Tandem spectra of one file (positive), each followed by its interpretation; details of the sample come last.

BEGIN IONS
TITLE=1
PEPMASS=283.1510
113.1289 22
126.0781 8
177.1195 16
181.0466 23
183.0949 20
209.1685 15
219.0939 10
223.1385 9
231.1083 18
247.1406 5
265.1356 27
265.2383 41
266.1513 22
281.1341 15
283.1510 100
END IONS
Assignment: Tentative composition C15H23O5+. This scan alone may not settle the call. Much of the strong signal is not assigned to this ion. tR 2.5 min.

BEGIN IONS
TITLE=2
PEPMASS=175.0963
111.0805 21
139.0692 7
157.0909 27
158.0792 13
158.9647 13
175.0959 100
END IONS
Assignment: Ion C8H15O4+, likely [M+H]+ of C8H14O4; structure open. tR 2.6 min.

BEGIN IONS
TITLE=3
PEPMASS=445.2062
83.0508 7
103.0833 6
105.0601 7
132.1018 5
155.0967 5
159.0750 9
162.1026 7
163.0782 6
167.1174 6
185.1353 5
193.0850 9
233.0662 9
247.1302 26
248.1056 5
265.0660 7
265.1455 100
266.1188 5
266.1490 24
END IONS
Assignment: Tentatively dihydrophaseic acid 4-O-glucoside, CC(C=CC1(O)C2(C)COC1(C)CC(OC1OC(CO)C(O)C(O)C1O)C2)=CC(=O)O or a related isomer (C21H32O10, [M+H]+). Estimated probability 0.56. tR 2.5 min.
Annotated peaks: 83.0508 = C5H7O+; 193.0850 = C11H13O3+; 233.0662 = C9H13O7+; 265.1455 = C15H21O4+
Structure candidates for C21H32O10 [M+H]+, most likely first: 0.56 dihydrophaseic acid 4-O-glucoside, CC(C=CC1(O)C2(C)COC1(C)CC(OC1OC(CO)C(O)C(O)C1O)C2)=CC(=O)O; 0.44 something else

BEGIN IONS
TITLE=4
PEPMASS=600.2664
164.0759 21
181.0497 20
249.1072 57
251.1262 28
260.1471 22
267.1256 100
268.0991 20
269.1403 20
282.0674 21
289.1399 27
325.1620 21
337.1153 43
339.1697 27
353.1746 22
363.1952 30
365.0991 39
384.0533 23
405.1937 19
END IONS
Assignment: Tentative composition C28H42NO13+. Estimated probability 0.55. tR 2.8 min.
Annotated peaks: 181.0497 = C9H9O4+; 251.1262 = C14H19O4+; 260.1471 = C12H22NO5+; 268.0991 = C16H14NO3+; 269.1403 = C14H21O5+; 337.1153 = C13H21O10+; 384.0533 = C15H14NO11+

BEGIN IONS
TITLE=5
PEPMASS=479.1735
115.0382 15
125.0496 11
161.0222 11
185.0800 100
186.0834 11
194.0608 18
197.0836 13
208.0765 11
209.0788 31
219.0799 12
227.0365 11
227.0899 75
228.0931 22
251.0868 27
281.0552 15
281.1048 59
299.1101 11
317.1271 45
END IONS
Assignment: Likely Kelampayoside A, COc1cc(OC2OC(COC3OCC(O)(CO)C3O)C(O)C(O)C2O)cc(OC)c1OC or a close isomer (C20H30O13, [M+H]+). Likely class: Organooxygen compounds. Estimated probability 0.82. tR 2.3 min.
Annotated peaks: 115.0382 = C5H7O3+; 161.0222 = C9H5O3+; 185.0800 = C9H13O4+; 209.0788 = C11H13O4+; 219.0799 = C16H11O+; 227.0365 = C13H7O4+; 227.0899 = C11H15O5+; 281.1048 = C14H17O6+; 299.1101 = C14H19O7+
Structure candidates for C20H30O13 [M+H]+, most likely first: 0.22 Kelampayoside A, COc1cc(OC2OC(COC3OCC(O)(CO)C3O)C(O)C(O)C2O)cc(OC)c1OC; 0.03 COc1cc(OC2OC(COC3OCC(O)C(O)C3O)C(O)C(O)C2O)cc(OC)c1OC; 0.75 something else

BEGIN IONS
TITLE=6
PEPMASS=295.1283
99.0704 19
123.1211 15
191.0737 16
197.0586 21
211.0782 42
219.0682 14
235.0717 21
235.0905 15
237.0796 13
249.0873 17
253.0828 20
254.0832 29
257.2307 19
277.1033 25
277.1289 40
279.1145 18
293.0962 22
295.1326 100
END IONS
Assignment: Precursor loses C3H6 to 253.0828, C2H6O to 249.0873. tR 2.8 min.

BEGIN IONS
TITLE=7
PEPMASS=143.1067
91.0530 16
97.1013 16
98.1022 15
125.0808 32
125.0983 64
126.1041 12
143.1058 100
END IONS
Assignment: The ion is C8H15O2+. This scan alone may not settle the call. tR 2.7 min.

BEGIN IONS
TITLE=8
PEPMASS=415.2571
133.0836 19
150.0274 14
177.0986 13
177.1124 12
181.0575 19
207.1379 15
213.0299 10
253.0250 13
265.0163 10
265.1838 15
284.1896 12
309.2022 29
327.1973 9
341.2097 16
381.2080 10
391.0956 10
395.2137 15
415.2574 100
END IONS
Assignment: Tentative composition C18H39O10+. This scan alone may not settle the call. Much of the strong signal is not assigned to this ion. tR 2.6 min.

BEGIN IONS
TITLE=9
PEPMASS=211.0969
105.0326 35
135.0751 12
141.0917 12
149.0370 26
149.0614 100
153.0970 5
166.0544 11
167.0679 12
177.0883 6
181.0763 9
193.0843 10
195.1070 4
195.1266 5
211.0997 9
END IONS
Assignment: Ion C11H15O4+, likely [M+H]+ of C11H14O4; structure open. This scan alone may not settle the call. Estimated probability 0.74. tR 2.6 min.
Annotated peaks: 105.0326 = C7H5O+; 141.0917 = C8H13O2+ (loss of C3H2O2); 149.0614 = C9H9O2+ (loss of C2H6O2); 193.0843 = C11H13O3+ (loss of H2O)

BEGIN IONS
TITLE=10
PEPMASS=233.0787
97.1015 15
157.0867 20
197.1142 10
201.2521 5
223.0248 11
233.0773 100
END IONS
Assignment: Tentative composition C11H14NaO4+. This scan alone may not settle the call. Estimated probability 0.69. tR 2.7 min.
Annotated peaks: 97.1015 = C7H13+; 157.0867 = C8H13O3+ (loss of C3HNaO); 233.0773 = C11H14NaO4+ precursor

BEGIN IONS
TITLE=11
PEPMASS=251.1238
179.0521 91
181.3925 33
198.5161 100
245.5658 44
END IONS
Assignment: Tentative composition C12H20NaO4+. This ion alone may not settle the call. tR 2.3 min.

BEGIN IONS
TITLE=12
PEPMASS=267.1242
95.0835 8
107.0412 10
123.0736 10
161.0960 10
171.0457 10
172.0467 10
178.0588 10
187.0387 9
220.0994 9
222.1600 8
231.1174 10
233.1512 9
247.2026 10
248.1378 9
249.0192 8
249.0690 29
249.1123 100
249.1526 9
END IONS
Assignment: Tentative composition C14H19O5+. This scan alone may not settle the call. Estimated probability 0.77. tR 2.7 min.
Annotated peaks: 161.0960 = C11H13O+; 171.0457 = C11H7O2+ (loss of C3H12O3); 187.0387 = C11H7O3+ (loss of C3H12O2); 249.1123 = C14H17O4+ (loss of H2O)

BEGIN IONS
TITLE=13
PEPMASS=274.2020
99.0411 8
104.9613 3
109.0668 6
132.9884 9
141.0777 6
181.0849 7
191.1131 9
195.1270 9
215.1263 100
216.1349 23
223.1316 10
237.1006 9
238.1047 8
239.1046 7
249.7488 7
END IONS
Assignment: Candidate ion formulas, none certain: C14H28NO4+ (39% of fragment height). tR 2.6 min.

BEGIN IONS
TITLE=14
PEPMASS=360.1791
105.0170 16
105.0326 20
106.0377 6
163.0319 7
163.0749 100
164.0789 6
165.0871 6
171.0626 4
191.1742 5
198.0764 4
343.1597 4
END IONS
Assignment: Tentatively Di(propylene glycol) dibenzoate, CC(COCC(C)OC(=O)c1ccccc1)OC(=O)c1ccccc1 (C20H22O5, [M+NH4]+). Likely class: Benzene and substituted derivatives. Estimated probability 0.61. tR 2.6 min.
Annotated peaks: 105.0170 = C3H5O4+; 105.0326 = C7H5O+; 163.0749 = C10H11O2+; 198.0764 = C9H12NO4+
Structure candidates for C20H22O5 [M+NH4]+, most likely first: 0.61 Di(propylene glycol) dibenzoate, CC(COCC(C)OC(=O)c1ccccc1)OC(=O)c1ccccc1; 0.14 2-(2-benzoyloxypropoxy)propyl benzoate, CC(COC(=O)c1ccccc1)OCC(C)OC(=O)c1ccccc1; 0.06 2-(1-benzoyloxypropan-2-yloxy)propyl benzoate, CC(COC(=O)c1ccccc1)OC(C)COC(=O)c1ccccc1; 0.04 3-(3-benzoyloxypropoxy)propyl benzoate, O=C(OCCCOCCCOC(=O)c1ccccc1)c1ccccc1; 0.15 something else

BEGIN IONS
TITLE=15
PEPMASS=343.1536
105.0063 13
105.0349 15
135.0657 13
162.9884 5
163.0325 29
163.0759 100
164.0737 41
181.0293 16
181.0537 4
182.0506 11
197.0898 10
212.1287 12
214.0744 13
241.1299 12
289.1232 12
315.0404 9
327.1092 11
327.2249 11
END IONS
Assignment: Likely Di(propylene glycol) dibenzoate, CC(COCC(C)OC(=O)c1ccccc1)OC(=O)c1ccccc1 (C20H22O5, [M+H]+). Estimated probability 0.72. tR 2.5 min.
Annotated peaks: 105.0349 = C7H5O+ benzoyl; 135.0657 = C5H11O4+; 163.0759 = C10H11O2+; 289.1232 = C20H17O2+ (loss of 3 H2O)
Structure candidates for C20H22O5 [M+H]+, most likely first: 0.72 Di(propylene glycol) dibenzoate, CC(COCC(C)OC(=O)c1ccccc1)OC(=O)c1ccccc1; 0.04 2-(2-benzoyloxypropoxy)propyl benzoate, CC(COC(=O)c1ccccc1)OCC(C)OC(=O)c1ccccc1; 0.24 something else

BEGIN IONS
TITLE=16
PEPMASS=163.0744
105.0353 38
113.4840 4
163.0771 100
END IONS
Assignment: The ion is C10H11O2+. This scan alone may not settle the call. Estimated probability 0.98. tR 2.6 min.
Annotated peaks: 105.0353 = C7H5O+ (loss of C3H6O); 163.0771 = C10H11O2+ precursor
Structure candidates, most likely first: 0.34 Allyl benzoate, C=CCOC(=O)c1ccccc1 as [M+H]+; 0.10 Benzoylacetone, CC(=O)CC(=O)c1ccccc1 as [M+H]+; 0.05 3-hydroxypropyl benzoate, O=C(OCCCO)c1ccccc1 as [M+H-H2O]+; 0.51 something else

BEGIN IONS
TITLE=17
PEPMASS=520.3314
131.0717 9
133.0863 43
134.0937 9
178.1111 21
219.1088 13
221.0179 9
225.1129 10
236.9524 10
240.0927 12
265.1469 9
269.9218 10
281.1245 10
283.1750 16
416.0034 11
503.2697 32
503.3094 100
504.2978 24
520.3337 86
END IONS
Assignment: Tentative composition C22H50NO12+. This scan alone may not settle the call. Estimated probability 0.72. tR 2.8 min.
Annotated peaks: 131.0717 = C6H11O3+; 133.0863 = C6H13O3+; 225.1129 = C12H17O4+; 281.1245 = C11H21O8+; 283.1750 = C12H27O7+; 503.3094 = C22H47O12+ (loss of NH3); 504.2978 = C21H46NO12+ (loss of CH4); 520.3337 = C22H50NO12+ precursor

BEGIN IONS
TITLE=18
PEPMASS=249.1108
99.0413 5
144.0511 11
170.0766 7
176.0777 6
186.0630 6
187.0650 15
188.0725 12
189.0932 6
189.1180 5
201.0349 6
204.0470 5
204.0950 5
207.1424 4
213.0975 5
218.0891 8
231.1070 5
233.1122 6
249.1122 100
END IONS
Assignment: Tentative composition C14H17O4+. This scan alone may not settle the call. tR 2.7 min.

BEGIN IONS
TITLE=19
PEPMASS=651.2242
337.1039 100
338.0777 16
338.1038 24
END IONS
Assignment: Tentative composition C36H36NaO10+. This scan alone may not settle the call. Estimated probability 0.77. tR 2.6 min.

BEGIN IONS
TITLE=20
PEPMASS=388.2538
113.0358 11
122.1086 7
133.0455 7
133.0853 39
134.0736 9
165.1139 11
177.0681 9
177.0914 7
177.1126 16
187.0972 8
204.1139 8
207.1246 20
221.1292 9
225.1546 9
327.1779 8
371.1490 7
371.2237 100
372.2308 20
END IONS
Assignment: Tentative composition C16H38NO9+. This ion alone may not settle the call. Estimated probability 0.84. tR 2.4 min.
Annotated peaks: 133.0853 = C6H13O3+; 165.1139 = C7H17O4+; 177.0914 = C11H13O2+; 177.1126 = C8H17O4+; 187.0972 = C9H15O4+; 207.1246 = C9H19O5+; 371.2237 = C16H35O9+ (loss of NH3)

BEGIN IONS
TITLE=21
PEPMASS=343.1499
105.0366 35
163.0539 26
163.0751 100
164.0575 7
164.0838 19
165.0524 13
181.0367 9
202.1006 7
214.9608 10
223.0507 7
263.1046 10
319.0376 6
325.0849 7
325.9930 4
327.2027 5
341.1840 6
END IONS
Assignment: Likely Di(propylene glycol) dibenzoate, CC(COCC(C)OC(=O)c1ccccc1)OC(=O)c1ccccc1 (C20H22O5, [M+H]+). Estimated probability 0.72. tR 2.5 min.
Annotated peaks: 163.0539 = C13H7+; 163.0751 = C10H11O2+; 263.1046 = C18H15O2+ (loss of C2H8O3)
Structure candidates for C20H22O5 [M+H]+, most likely first: 0.72 Di(propylene glycol) dibenzoate, CC(COCC(C)OC(=O)c1ccccc1)OC(=O)c1ccccc1; 0.28 something else

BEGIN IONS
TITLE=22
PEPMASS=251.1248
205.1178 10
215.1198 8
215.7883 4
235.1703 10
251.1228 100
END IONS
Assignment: Tentative composition C12H20NaO4+. tR 2.3 min.

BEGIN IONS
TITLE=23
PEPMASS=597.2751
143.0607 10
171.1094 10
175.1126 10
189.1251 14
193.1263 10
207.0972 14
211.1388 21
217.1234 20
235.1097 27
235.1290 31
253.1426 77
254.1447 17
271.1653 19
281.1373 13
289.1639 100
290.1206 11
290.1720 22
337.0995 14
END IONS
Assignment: Ion C26H45O15+, likely [M+H]+ of C26H44O15; structure open. This scan alone may not settle the call. Estimated probability 0.88. tR 2.8 min.
Annotated peaks: 175.1126 = C12H15O+; 217.1234 = C14H17O2+; 235.1097 = C17H15O+; 253.1426 = C14H21O4+; 281.1373 = C15H21O5+; 289.1639 = C14H25O6+; 337.0995 = C9H21O13+

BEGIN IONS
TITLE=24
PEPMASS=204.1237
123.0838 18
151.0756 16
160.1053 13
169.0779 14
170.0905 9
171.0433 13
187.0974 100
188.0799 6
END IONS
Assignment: Ion C9H18NO4+, likely [M+NH4]+ of C9H14O4; structure open. This scan alone may not settle the call. Estimated probability 0.89. tR 2.4 min.
Annotated peaks: 151.0756 = C9H11O2+ (loss of 2 H2O + NH3); 187.0974 = C9H15O4+ (loss of NH3)
Structure candidates for C9H14O4 [M+NH4]+, most likely first: 0.11 5-(2-Methylpropyl)tetrahydro-2-oxo-3-furancarboxylic acid, CC(C)CC1CC(C(=O)O)C(=O)O1; 0.04 5-Butyltetrahydro-2-oxo-3-furancarboxylic acid, CCCCC1CC(C(=O)O)C(=O)O1; 0.03 3-(Carboxymethyl)-2,2-dimethylcyclobutanecarboxylic acid, CC1(C)C(CC(=O)O)CC1C(=O)O; 0.03 4-butyl-5-oxooxolane-2-carboxylic acid, CCCCC1CC(C(=O)O)OC1=O; 0.79 something else

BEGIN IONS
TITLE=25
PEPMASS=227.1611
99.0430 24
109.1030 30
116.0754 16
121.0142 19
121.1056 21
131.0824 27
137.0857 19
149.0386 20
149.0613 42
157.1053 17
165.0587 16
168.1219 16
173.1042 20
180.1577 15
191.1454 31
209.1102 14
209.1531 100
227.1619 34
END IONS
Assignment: The ion is C13H23O3+. This scan alone may not settle the call. Much of the strong signal is not assigned to this ion. tR 2.8 min.

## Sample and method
Species: Homo sapiens
Mass spectrometer: maXis
Extract: 80% methanol
Material: skin swab
Method: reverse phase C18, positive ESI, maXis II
Treatment: decomposition of donor body outdoors
Clinical group: deceased
Project: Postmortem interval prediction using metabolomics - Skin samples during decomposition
